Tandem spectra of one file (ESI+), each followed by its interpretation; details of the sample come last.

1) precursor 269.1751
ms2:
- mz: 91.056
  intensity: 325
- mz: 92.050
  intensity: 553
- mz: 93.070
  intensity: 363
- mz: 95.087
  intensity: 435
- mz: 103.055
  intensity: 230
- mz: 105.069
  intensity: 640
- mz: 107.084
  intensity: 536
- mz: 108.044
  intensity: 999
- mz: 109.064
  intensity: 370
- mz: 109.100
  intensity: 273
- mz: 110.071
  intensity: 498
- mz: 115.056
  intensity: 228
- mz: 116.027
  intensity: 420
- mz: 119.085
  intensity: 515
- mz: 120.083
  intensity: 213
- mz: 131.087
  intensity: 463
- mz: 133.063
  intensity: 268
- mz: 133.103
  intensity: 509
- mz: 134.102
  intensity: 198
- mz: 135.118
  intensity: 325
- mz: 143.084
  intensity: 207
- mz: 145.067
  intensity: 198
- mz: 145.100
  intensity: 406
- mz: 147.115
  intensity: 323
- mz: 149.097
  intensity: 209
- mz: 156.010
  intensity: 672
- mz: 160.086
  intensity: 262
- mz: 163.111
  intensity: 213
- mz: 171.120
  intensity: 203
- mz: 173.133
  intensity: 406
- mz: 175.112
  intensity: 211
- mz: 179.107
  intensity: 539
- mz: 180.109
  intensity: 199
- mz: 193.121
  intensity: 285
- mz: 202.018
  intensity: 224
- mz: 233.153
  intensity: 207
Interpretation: Ion formula C15H25O4+; adduct and structure open. Eluted at 160 s.
Candidates for C15H24O4 [M+H]+, with the chance of each: CC1CCC2C(C)COC3OC4(C)CCC1C32OO4: 0.06; CC1CCC2C(C)(C)OC3OC4(C)CCC1C32OO4: 0.04; not listed: 0.90
Annotated peaks: 233.153 = C15H21O2+ (2 H2O lost); 193.121 = C12H17O2+ (C3H8O2 lost); 179.107 = C11H15O2+ (C4H10O2 lost); 175.112 = C12H15O+ (C3H10O3 lost); 173.133 = C13H17+ (C2H8O4 lost); 163.111 = C11H15O+ (C4H10O3 lost); 149.097 = C10H13O+ (C5H12O3 lost); 135.118 = C10H15+ (C5H10O4 lost); 133.103 = C10H13+ (C5H12O4 lost); 131.087 = C10H11+ (C5H14O4 lost); 119.085 = C9H11+ (C6H14O4 lost); 109.100 = C8H13+ (C7H12O4 lost); 109.064 = C7H9O+ (C8H16O3 lost); 107.084 = C8H11+ (C7H14O4 lost); 105.069 = C8H9+ (C7H16O4 lost); 103.055 = C8H7+ (C7H18O4 lost); 95.087 = C7H11+ (C8H14O4 lost); 93.070 = C7H9+ (C8H16O4 lost)

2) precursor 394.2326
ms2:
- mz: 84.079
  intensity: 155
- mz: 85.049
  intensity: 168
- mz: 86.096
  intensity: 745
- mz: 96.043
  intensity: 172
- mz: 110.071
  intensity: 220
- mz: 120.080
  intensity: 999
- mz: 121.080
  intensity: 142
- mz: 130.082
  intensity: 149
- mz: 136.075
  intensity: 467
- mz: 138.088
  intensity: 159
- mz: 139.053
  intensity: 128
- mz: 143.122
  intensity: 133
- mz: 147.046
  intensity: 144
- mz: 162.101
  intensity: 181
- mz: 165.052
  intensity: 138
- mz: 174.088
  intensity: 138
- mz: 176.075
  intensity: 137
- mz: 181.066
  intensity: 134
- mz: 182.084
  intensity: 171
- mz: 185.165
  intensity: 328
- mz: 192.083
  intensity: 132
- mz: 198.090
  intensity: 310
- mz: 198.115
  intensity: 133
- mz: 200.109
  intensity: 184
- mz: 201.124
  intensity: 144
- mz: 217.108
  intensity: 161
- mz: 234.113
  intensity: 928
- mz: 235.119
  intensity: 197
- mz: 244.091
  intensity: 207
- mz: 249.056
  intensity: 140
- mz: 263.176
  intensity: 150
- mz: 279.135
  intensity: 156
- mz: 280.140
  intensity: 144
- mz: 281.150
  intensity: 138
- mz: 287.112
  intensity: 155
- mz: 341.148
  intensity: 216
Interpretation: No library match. Tentative formulas, best first: C20H32N3O5+, score 0.08. Small ions: 86.096 C5H12N+. Eluted at 161 s.

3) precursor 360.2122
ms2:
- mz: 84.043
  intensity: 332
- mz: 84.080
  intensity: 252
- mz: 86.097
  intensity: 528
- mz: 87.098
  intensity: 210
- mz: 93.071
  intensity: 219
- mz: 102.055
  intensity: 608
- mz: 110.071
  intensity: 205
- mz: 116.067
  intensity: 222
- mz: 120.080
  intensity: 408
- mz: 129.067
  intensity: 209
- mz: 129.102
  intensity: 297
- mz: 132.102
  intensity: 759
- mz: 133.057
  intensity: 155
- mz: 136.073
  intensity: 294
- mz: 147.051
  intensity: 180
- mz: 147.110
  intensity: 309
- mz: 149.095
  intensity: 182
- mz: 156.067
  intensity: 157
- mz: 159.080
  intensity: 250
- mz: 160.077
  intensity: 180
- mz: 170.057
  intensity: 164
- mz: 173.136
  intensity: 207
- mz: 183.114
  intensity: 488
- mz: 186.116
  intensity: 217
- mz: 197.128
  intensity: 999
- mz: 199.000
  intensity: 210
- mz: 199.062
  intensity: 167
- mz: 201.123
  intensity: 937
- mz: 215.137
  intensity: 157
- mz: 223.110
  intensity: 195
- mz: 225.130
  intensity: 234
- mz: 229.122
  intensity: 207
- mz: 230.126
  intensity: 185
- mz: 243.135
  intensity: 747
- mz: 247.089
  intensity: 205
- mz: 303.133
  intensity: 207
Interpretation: Likely formula C16H29N3O6 ([M+H]+, ion C16H30N3O6+). A better scan would help confirm this. Eluted at 162 s.
Annotated peaks: 243.135 = C11H19N2O4+ (C5H11NO2 lost); 229.122 = C15H17O2+ (CH13N3O4 lost); 201.123 = C9H17N2O3+ (C7H13NO3 lost); 197.128 = C10H17N2O2+ (C6H13NO4 lost); 183.114 = C9H15N2O2+ (C7H15NO4 lost); 170.057 = C6H8N3O3+ (C10H22O3 lost); 156.067 = C7H10NO3+; 136.073 = C3H10N3O3+; 132.102 = C6H14NO2+; 129.102 = C6H13N2O+; 129.067 = C5H9N2O2+; 120.080 = C8H10N+; 110.071 = C5H8N3+; 102.055 = C4H8NO2+; 86.097 = C5H12N+; 84.080 = C5H10N+; 84.043 = C4H6NO+

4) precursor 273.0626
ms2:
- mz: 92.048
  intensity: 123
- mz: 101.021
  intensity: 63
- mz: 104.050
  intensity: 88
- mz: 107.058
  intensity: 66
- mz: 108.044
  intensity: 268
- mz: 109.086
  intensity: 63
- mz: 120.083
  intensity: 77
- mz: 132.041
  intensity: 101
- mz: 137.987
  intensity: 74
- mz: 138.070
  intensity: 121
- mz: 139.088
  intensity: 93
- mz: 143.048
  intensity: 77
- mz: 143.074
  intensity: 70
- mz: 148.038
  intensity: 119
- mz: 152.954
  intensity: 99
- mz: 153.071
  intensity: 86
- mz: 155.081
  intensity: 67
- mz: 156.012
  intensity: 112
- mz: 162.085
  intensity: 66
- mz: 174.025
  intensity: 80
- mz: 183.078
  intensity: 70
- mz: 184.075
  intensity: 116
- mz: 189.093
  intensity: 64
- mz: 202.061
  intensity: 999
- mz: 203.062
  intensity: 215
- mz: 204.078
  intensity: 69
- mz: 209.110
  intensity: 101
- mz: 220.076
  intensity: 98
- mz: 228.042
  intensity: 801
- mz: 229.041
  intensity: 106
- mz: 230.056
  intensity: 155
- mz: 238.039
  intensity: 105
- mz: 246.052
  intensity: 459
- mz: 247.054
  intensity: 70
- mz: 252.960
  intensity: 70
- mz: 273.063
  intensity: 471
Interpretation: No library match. Tentative formulas, best first: C12H9N4O4+, score 0.09. Precursor loses HCN to 246.052, HNCO to 230.056, CH3NO to 228.042. Small ions: 104.050 C7H6N+. Eluted at 162 s.

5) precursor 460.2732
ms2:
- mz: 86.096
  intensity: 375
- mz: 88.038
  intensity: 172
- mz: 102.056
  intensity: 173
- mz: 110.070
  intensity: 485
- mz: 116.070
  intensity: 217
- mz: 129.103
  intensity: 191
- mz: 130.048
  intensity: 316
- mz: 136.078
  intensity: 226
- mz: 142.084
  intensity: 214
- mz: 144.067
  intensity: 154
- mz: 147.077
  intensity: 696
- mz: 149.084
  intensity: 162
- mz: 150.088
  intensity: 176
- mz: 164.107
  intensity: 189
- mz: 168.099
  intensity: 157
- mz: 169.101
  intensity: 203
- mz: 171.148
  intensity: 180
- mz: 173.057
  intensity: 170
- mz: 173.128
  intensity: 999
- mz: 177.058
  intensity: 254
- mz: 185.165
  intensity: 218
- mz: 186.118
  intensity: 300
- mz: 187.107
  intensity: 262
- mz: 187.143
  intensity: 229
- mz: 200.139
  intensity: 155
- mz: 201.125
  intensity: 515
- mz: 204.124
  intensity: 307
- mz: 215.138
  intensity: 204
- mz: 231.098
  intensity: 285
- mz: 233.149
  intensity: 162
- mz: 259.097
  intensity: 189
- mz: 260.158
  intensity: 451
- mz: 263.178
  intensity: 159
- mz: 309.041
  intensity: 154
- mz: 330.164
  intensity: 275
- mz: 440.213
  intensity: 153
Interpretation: Ion formula probably C20H38N5O7+. The call may need more than this one scan. Eluted at 164 s.
Annotated peaks: 330.164 = C14H24N3O6+ (C6H14N2O lost); 263.178 = C15H23N2O2+ (C5H15N3O5 lost); 231.098 = C9H15N2O5+; 215.138 = C10H19N2O3+; 201.125 = C9H17N2O3+; 200.139 = C9H18N3O2+; 187.107 = C8H15N2O3+; 185.165 = C10H21N2O+; 173.128 = C8H17N2O2+; 173.057 = C6H9N2O4+; 169.101 = C13H13+; 168.099 = C4H14N3O4+; 164.107 = C10H14NO+; 150.088 = C4H12N3O3+; 147.077 = C5H11N2O3+; 129.103 = C6H13N2O+; 116.070 = C5H10NO2+; 110.070 = C5H8N3+; 102.056 = C4H8NO2+; 86.096 = C5H12N+

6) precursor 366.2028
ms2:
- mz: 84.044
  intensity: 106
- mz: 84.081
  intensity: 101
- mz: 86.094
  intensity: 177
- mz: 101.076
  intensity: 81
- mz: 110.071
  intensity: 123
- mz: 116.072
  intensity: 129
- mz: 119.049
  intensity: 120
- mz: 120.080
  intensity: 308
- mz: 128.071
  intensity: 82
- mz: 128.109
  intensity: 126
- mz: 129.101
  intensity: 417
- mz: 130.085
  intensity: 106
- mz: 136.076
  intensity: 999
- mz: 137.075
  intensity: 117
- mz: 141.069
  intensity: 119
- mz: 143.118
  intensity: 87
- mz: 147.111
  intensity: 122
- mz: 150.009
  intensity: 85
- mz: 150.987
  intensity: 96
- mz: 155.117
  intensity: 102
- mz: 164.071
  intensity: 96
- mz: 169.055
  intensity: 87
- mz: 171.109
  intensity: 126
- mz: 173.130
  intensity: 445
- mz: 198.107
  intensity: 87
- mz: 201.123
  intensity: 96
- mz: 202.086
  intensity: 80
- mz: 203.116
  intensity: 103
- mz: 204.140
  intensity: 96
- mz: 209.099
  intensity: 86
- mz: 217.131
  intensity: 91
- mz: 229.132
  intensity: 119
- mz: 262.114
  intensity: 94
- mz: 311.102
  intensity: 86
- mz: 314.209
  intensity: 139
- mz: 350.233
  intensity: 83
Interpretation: Ion formula probably C18H28N3O5+. Eluted at 166 s.
Candidates for C18H27N3O5 [M+H]+, with the chance of each: Tyr-Ile-Ala, CCC(C)C(NC(=O)C(N)Cc1ccc(O)cc1)C(=O)NC(C)C(=O)O: 0.04; Tyr-Ala-Ile, CCC(C)C(NC(=O)C(C)NC(=O)C(N)Cc1ccc(O)cc1)C(=O)O: 0.04; CCC(=O)NC(Cc1ccc(O)cc1)C(=O)NC(CCCCN)C(=O)O (in silico): 0.04; Tyr-Ala-Leu, CC(C)CC(NC(=O)C(C)NC(=O)C(N)Cc1ccc(O)cc1)C(=O)O: 0.03; Ala-Tyr-Ile, CCC(C)C(NC(=O)C(Cc1ccc(O)cc1)NC(=O)C(C)N)C(=O)O: 0.03; not listed: 0.82
Annotated peaks: 229.132 = C14H17N2O+ (C4H11NO4 lost); 204.140 = C13H18NO+ (C5H10N2O4 lost); 202.086 = C12H12NO2+ (C6H16N2O3 lost); 201.123 = C9H17N2O3+ (C9H11NO2 lost); 198.107 = C5H16N3O5+ (C13H12 lost); 173.130 = C8H17N2O2+ (C10H11NO3 lost); 164.071 = C9H10NO2+; 155.117 = C8H15N2O+; 143.118 = C7H15N2O+; 141.069 = C11H9+; 136.076 = C8H10NO+; 130.085 = C6H12NO2+; 129.101 = C6H13N2O+; 128.071 = C6H10NO2+; 120.080 = C8H10N+; 119.049 = C8H7O+; 116.072 = C5H10NO2+; 110.071 = C5H8N3+; 84.081 = C5H10N+; 84.044 = C4H6NO+

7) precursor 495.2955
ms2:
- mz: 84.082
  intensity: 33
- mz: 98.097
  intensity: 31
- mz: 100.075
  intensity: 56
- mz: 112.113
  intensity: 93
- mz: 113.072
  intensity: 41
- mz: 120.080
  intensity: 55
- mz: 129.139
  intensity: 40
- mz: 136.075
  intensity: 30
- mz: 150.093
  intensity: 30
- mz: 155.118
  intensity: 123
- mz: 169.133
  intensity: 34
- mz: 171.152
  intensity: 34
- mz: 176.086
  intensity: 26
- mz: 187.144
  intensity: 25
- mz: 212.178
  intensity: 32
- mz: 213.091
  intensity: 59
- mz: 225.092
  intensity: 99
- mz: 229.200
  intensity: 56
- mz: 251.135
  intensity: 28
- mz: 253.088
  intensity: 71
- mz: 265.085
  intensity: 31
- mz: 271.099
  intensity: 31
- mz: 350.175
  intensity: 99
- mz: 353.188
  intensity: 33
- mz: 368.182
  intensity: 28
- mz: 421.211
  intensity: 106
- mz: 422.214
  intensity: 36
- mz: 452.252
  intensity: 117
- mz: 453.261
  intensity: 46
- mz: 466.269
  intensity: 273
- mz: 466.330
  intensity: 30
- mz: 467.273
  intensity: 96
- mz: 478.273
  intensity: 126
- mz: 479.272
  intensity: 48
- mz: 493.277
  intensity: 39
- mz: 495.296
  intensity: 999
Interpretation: Likely formula C28H38N4O4 ([M+H]+, ion C28H39N4O4+). Likely class: Macrolactams. Eluted at 169 s.
Candidates for C28H38N4O4 [M+H]+, with the chance of each: O=C1CC2NCCCNCCCCN(CCCN1)C(=O)CCc1ccc(O)c(c1)Oc1ccc2cc1 (in silico): 0.17; not listed: 0.83
Annotated peaks: 495.296 = C28H39N4O4+ (precursor); 478.273 = C28H36N3O4+ (NH3 lost); 466.269 = C27H36N3O4+ (CH3N lost); 452.252 = C26H34N3O4+ (C2H5N lost); 421.211 = C25H29N2O4+ (C3H10N2 lost); 350.175 = C22H24NO3+ (C6H15N3O lost); 271.099 = C17H11N4+; 265.085 = C17H13O3+; 253.088 = C16H13O3+; 225.092 = C15H13O2+; 213.091 = C14H13O2+; 187.144 = C9H19N2O2+; 169.133 = C9H17N2O+; 155.118 = C8H15N2O+; 129.139 = C7H17N2+; 120.080 = C8H10N+; 113.072 = C5H9N2O+; 112.113 = C7H14N+; 98.097 = C6H12N+; 84.082 = C5H10N+

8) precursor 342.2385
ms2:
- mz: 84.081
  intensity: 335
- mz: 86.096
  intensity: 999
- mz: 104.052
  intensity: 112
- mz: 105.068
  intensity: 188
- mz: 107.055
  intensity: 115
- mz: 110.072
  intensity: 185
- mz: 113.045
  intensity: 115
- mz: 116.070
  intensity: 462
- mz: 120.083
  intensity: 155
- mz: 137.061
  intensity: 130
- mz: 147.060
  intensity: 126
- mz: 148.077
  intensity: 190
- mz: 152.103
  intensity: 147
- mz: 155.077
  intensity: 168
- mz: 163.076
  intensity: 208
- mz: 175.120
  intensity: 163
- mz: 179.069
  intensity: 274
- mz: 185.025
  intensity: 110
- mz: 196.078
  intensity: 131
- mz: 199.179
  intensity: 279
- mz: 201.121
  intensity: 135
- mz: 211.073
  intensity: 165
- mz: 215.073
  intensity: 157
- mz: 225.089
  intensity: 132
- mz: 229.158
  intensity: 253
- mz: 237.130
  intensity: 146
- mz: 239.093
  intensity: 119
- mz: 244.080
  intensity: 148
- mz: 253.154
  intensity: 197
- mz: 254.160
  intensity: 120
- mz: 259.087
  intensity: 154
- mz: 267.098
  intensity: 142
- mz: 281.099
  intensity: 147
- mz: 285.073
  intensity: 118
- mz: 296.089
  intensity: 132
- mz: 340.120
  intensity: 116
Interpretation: Ion formula probably C17H32N3O4+. A better scan would help confirm this. Eluted at 169 s.

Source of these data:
Species: Mus musculus
Acquired on: maXis
Time: day after treatment: d12
Treatment: drinking water only (control)
Method: C18 reverse phase, positive ESI LC-MS/MS
Treatment stage: Post-treatment
Material: feces
Tags: Metabolomics
Accession: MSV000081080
